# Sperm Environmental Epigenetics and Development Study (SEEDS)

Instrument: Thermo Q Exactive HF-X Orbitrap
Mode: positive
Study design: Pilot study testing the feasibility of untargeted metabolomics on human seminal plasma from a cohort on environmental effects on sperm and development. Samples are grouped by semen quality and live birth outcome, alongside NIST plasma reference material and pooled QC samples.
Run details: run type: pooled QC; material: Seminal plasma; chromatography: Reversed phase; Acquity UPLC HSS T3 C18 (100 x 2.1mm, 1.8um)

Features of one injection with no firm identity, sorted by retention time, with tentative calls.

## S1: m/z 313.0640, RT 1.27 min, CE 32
313.0633 (100) C10H14N2NaO8+ (precursor)
156.0269 (50) C4H7NNaO4+
299.0635 (21)
198.0371 (18) C6H9NNaO5+
180.0262 (15) C6H7NNaO4+
91.0545 (13) C7H7+
143.0025 (8)
124.9900 (8)
145.0605 (8) C5H9N2O3+
149.0239 (6) C8H5O3+
145.9660 (5)
72.9370 (5)
186.9919 (5)
248.9915 (5)
161.9605 (5)
295.0567 (5)
238.9671 (5)
281.0522 (4)
179.9712 (4)
205.0008 (4)
202.9745 (4)
89.9403 (4)
90.9475 (3)
110.0712 (3)
173.9610 (3)
161.0111 (3)
166.9822 (3) C3H3O8+
84.0441 (3) C4H6NO+
98.9750 (3)
193.9692 (3)
144.9828 (3)
191.9714 (3)
149.9614 (3)
107.9504 (2)
71.9297 (2)
215.9651 (2)
-> Ion formula probably C10H14N2NaO8+. Another ion of the same compound would help confirm this. (p = 0.82)

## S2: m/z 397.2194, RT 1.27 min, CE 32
156.0770 (100) C6H10N3O2+
110.0715 (74) C5H8N3+
157.0800 (43)
111.0752 (27)
84.0445 (13) C4H6NO+
86.0966 (8) C5H12N+
379.1410 (5)
100.0760 (4) C5H10NO+
267.1087 (4) C11H15N4O4+
351.1493 (4)
85.0482 (3)
102.0553 (3)
249.0985 (3)
268.1132 (3)
221.1037 (3)
250.0994 (3)
168.0853 (3)
195.0758 (2)
222.1059 (2)
95.0603 (2)
196.0792 (2)
129.0661 (2)
167.0813 (2)
131.1182 (2)
-> [M+H]+ of C17H28N6O5; a weak lead is CCC(C)C(N)C(=O)NC(CCC(N)=O)C(=O)NC(Cc1cnc[nH]1)C(=O)O or something close to it. (p = 0.50).
Candidates for C17H28N6O5 [M+H]+, with the chance of each: CCC(C)C(N)C(=O)NC(CCC(N)=O)C(=O)NC(Cc1cnc[nH]1)C(=O)O (0.13) | other (0.87)

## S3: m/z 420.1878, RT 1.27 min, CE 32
156.0769 (100) C6H10N3O2+
110.0714 (41) C5H8N3+
237.1234 (16) C12H17N2O3+
420.1880 (15) C19H26N5O6+ (precursor)
136.0758 (9) C8H10NO+
319.1402 (5) C15H19N4O4+
101.0710 (4)
192.1016 (3)
174.0914 (2)
-> [M+H]+ of C19H25N5O6; a weak lead is CC(O)C(N)C(=O)NC(Cc1ccc(O)cc1)C(=O)NC(Cc1cnc[nH]1)C(=O)O or something close to it. (p = 0.53) The spectrum may be mixed.
Candidates for C19H25N5O6 [M+H]+, with the chance of each: CC(O)C(N)C(=O)NC(Cc1ccc(O)cc1)C(=O)NC(Cc1cnc[nH]1)C(=O)O (0.53) | other (0.47)

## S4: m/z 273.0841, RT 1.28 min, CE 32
137.0459 (100) C5H5N4O+
110.0715 (3)
228.1133 (2)
-> Ion formula probably C10H9N8O2+. (p = 0.84)

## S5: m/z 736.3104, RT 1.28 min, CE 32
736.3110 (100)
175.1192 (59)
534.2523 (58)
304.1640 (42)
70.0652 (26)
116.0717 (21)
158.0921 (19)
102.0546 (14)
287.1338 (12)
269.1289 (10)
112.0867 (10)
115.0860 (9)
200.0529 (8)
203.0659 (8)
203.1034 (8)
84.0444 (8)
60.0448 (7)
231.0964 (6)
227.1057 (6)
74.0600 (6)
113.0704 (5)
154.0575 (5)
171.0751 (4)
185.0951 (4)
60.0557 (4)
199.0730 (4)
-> Low-mass fragments fit 158.0921 C6H12N3O2+, 112.0867 C5H10N3+, 102.0546 C4H8NO2+, 84.0444 C4H6NO+, 74.0600 C3H8NO+, 70.0652 C4H8N+, 60.0448 C2H6NO+.

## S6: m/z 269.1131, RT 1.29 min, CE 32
136.0758 (100) C8H10NO+
110.0714 (9)
119.0491 (5) C8H7O+
269.1128 (5) C12H17N2O5+ (precursor)
91.0544 (3)
224.0919 (2)
-> [M+H]+ of C12H16N2O5; a weak lead is Tyrosyl-Serine, NC(Cc1ccc(O)cc1)C(=O)NC(CO)C(=O)O or something close to it. (p = 0.56).
Candidates for C12H16N2O5 [M+H]+, with the chance of each: Tyrosyl-Serine, NC(Cc1ccc(O)cc1)C(=O)NC(CO)C(=O)O (0.56) | NC(COC(=O)C(N)Cc1ccc(O)cc1)C(=O)O (0.03) | other (0.41)

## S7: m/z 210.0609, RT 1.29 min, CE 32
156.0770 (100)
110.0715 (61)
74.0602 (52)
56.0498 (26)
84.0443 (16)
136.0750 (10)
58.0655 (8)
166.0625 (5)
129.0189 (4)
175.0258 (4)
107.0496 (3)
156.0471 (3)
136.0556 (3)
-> The ion is C6H12NO7+. Some main peaks are unassigned, so the spectrum may be mixed. The spectrum may be mixed.

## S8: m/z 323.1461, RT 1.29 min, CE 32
187.1080 (100) C8H15N2O3+
116.0706 (72) C5H10NO2+
110.0718 (9) C5H8N3+
137.0461 (5) C5H5N4O+
84.0445 (5) C4H6NO+
130.9790 (5)
70.0652 (4) C4H8N+
158.9743 (4)
148.9903 (4)
217.0171 (4)
164.0823 (3)
129.1025 (3)
191.0000 (2)
84.0810 (2)
159.0759 (2)
-> Ion formula probably C13H19N6O4+. Another ion of the same compound would help confirm this. (p = 0.83)

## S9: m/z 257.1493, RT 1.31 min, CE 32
100.0757 (100) C5H10NO+
169.1337 (85) C9H17N2O+
84.0445 (50) C4H6NO+
257.1501 (35) C12H21N2O4+ (precursor)
130.0502 (22) C5H8NO3+
241.0820 (18)
129.0661 (9) C5H9N2O2+
223.0703 (7)
104.1069 (6) C5H14NO+
110.0708 (5)
195.0765 (5) C9H11N2O3+
147.0765 (4) C5H11N2O3+
196.9924 (4)
213.0877 (4)
240.0985 (4)
129.1017 (3)
84.0806 (2)
72.0444 (2)
212.1042 (2)
-> Ion formula probably C12H21N2O4+. The call may need more than this one scan. (p = 0.67)

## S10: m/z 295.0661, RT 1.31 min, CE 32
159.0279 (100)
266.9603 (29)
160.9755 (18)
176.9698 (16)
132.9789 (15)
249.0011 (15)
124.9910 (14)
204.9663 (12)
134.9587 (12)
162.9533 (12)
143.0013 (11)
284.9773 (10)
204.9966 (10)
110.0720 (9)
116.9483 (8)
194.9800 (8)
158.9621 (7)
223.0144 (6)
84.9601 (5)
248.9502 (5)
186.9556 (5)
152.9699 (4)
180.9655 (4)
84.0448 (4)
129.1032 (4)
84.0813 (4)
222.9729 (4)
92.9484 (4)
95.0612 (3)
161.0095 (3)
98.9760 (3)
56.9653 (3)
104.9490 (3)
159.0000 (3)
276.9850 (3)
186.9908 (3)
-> Ion formula probably C10H8N8NaO2+. This scan alone may not settle the call. Some main peaks are unassigned, so the spectrum may be mixed.

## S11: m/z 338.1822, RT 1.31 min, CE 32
338.1823 (100) C15H24N5O4+ (precursor)
110.0716 (36) C5H8N3+
70.0653 (32) C4H8N+
175.1200 (25)
225.9789 (22)
84.0809 (22) C5H10N+
321.1559 (20) C15H21N4O4+
223.9632 (19)
129.1027 (16) C6H13N2O+
84.0443 (15) C4H6NO+
88.0391 (12) C3H6NO2+
241.9723 (11)
112.0870 (9) C5H10N3+
60.0558 (7)
104.0527 (7)
136.0757 (7) C8H10NO+
208.9778 (5)
72.9373 (5)
279.1323 (4) C12H17N5O3+•
195.0861 (4)
167.0941 (4) C9H13NO2+•
176.0812 (4) C9H10N3O+
140.0820 (4) C6H10N3O+
70.0287 (4) C3H4NO+
305.8916 (4)
278.1429 (4)
221.1029 (4) C10H13N4O2+
136.0384 (4)
315.3914 (4)
102.0547 (3) C4H8NO2+
276.9895 (3)
296.8059 (3)
157.1094 (3) C6H13N4O+
63.0224 (3) C5H3+
90.9487 (3)
98.0234 (3) C4H4NO2+
-> [M+H]+ of C15H23N5O4; a weak lead is Arginyltyrosine, N=C(N)NCCCC(N)C(=O)NC(Cc1ccc(O)cc1)C(=O)O or something close to it. Class: Carboxylic acids and derivatives. (p = 0.51).
Candidates for C15H23N5O4 [M+H]+, with the chance of each: Arginyltyrosine, N=C(N)NCCCC(N)C(=O)NC(Cc1ccc(O)cc1)C(=O)O (0.32) | Kyotorphin, N=C(N)NCCCC(NC(=O)C(N)Cc1ccc(O)cc1)C(=O)O (0.11) | other (0.57)

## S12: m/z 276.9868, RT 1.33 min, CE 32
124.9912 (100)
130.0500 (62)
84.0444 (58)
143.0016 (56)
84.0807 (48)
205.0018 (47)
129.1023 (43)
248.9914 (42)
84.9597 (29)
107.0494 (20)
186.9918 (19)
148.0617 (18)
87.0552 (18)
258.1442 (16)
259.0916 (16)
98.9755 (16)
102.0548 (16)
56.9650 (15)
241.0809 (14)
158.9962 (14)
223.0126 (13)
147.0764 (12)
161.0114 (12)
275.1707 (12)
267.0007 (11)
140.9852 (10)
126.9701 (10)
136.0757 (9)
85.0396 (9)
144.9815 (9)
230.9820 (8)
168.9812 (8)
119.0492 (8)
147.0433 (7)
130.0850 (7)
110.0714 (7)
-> Probably not a sample metabolite as such: calcium adduct ion, CaC7H9O9+. This scan alone may not settle the call. (p = 0.79)

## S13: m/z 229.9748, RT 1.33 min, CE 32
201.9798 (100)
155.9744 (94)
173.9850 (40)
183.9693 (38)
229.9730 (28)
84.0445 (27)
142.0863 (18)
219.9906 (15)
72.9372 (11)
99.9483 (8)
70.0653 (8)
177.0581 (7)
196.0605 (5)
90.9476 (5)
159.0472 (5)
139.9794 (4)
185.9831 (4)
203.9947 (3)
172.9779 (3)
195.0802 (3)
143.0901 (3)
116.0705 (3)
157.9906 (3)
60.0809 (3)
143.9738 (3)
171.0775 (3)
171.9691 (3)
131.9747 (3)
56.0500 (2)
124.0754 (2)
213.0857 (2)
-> Probably not a sample metabolite as such: iron adduct ion, FeC6H8NO5+. (p = 0.86)

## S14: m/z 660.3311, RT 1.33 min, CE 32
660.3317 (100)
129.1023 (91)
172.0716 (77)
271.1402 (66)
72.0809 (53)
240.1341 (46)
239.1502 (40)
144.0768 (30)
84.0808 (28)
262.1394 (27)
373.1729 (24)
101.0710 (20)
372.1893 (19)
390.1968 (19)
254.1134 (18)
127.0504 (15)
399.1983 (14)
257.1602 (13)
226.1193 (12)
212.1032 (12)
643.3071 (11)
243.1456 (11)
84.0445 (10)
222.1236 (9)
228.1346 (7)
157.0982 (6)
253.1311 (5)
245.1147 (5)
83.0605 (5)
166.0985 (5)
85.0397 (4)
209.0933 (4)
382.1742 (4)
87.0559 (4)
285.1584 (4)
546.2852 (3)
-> Low-mass fragments fit 172.0716 C6H10N3O3+, 144.0768 C5H10N3O2+, 129.1023 C6H13N2O+, 127.0504 C5H7N2O2+, 101.0710 C4H9N2O+, 84.0808 C5H10N+, 84.0445 C4H6NO+, 83.0605 C4H7N2+, 72.0809 C4H10N+. Candidate ion formulas, none certain: C28H51N3NaO13+ (score 0.13, explains 100%).

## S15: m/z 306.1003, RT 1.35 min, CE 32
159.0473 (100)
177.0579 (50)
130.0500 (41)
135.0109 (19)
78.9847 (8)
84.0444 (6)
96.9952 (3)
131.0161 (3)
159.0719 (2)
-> Mass differences fit C5H7NO3 to 177.0579. Candidate ion formulas, none certain: C12H20NO6S+ (score 0.89, explains 95%). Top candidate: [M+H]+ of C12H19NO6S. Assuming C12H20NO6S+: peaks explained: 177.0579 C7H13O3S+, 159.0473 C7H11O2S+, 135.0109 C4H7O3S+, 130.0500 C5H8NO3+, 84.0444 C4H6NO+, 78.9847 CH3O2S+.

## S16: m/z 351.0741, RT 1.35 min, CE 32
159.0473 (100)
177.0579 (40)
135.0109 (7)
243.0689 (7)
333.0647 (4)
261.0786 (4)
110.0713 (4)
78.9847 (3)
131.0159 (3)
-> Candidate ion formulas, none certain: C13H19O9S+ (score 0.47, explains 81%).
